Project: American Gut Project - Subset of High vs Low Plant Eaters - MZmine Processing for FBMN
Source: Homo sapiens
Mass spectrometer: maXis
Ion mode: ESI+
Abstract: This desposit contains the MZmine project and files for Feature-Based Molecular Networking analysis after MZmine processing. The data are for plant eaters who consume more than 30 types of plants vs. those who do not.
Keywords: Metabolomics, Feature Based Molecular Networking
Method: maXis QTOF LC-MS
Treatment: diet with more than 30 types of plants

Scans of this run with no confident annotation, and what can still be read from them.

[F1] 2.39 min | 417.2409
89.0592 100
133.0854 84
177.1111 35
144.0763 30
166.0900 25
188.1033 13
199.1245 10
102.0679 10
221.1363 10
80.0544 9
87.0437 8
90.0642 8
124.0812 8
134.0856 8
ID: Fragments with one fitting formula: 144.0763 C5H10N3O2+, 133.0854 C6H13O3+, 89.0592 C4H9O2+, 87.0437 C4H7O2+. Possible markers: 133.0854 (polyethylene glycol unit), 89.0592 (polyethylene glycol unit). Formula: undetermined. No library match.

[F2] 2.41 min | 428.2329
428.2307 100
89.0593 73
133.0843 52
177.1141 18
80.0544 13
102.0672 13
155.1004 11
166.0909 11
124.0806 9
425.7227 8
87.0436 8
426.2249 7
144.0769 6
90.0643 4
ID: Fragments with one fitting formula: 89.0593 C4H9O2+, 87.0436 C4H7O2+. Possible markers: 89.0593 (polyethylene glycol unit). Formula: undetermined. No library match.

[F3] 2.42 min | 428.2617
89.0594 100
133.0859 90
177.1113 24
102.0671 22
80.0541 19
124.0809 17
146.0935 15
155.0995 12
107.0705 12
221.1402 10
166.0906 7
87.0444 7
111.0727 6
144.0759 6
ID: Fragments with one fitting formula: 144.0759 C5H10N3O2+, 133.0859 C6H13O3+, 107.0705 C4H11O3+, 89.0594 C4H9O2+, 87.0444 C4H7O2+. Possible markers: 133.0859 (polyethylene glycol unit), 89.0594 (polyethylene glycol unit). Ranked ion formulas (unconfirmed): C20H39NNaO7+ (65% of fragment height). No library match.

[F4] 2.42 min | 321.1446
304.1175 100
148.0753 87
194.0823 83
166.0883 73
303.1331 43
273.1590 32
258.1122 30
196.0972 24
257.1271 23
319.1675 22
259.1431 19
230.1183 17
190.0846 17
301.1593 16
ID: Likely formula C16H20N2O5 ([M+H]+, ion C16H21N2O5+).
Peaks: 304.1175 C16H18NO5+ loss of NH3; 303.1331 C16H19N2O4+ loss of H2O; 259.1431 C15H19N2O2+ loss of CH2O3; 258.1122 C15H16NO3+ loss of CH5NO2; 257.1271 C15H17N2O2+ loss of CH2O2 + H2O; 196.0972 C10H14NO3+ loss of C6H7NO2; 194.0823 C13H10N2+•; 148.0753 C9H10NO+ loss of C7H11NO4

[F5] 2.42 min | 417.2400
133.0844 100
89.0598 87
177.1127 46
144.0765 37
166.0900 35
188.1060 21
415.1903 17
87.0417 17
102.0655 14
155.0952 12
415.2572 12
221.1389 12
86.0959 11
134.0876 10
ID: Fragments with one fitting formula: 144.0765 C5H10N3O2+, 102.0655 C3H8N3O+, 89.0598 C4H9O2+, 86.0959 C5H12N+. Possible markers: 89.0598 (polyethylene glycol unit). Formula: undetermined. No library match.

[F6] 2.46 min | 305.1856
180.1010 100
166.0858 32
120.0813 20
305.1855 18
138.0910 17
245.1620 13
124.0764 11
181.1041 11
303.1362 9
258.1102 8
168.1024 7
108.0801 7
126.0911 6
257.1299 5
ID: Best ion formula, uncertain: C17H25N2O3+. A better scan would help confirm this.
Peaks: 305.1855 precursor; 180.1010 C10H14NO2+ loss of C7H11NO; 166.0858 C9H12NO2+ loss of C8H13NO; 138.0910 C8H12NO+ loss of C9H13NO2; 126.0911 C7H12NO+ loss of C10H13NO2; 120.0813 C8H10N+ loss of C9H15NO3; 108.0801 C7H10N+ loss of C10H15NO3

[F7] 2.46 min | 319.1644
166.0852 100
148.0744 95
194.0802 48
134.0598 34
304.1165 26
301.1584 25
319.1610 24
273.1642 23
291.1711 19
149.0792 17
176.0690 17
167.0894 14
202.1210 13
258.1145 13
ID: Best ion formula, uncertain: C17H23N2O4+. A better scan would help confirm this.
Peaks: 319.1610 precursor; 194.0802 C10H12NO3+ loss of C7H11NO; 166.0852 C9H12NO2+ loss of C8H11NO2; 148.0744 C9H10NO+ loss of C8H13NO3; 134.0598 C8H8NO+ loss of C9H15NO3

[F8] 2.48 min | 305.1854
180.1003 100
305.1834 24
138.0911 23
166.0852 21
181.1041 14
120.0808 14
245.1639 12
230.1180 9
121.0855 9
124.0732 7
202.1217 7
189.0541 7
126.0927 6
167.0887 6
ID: Best ion formula, uncertain: C17H25N2O3+. A better scan would help confirm this.
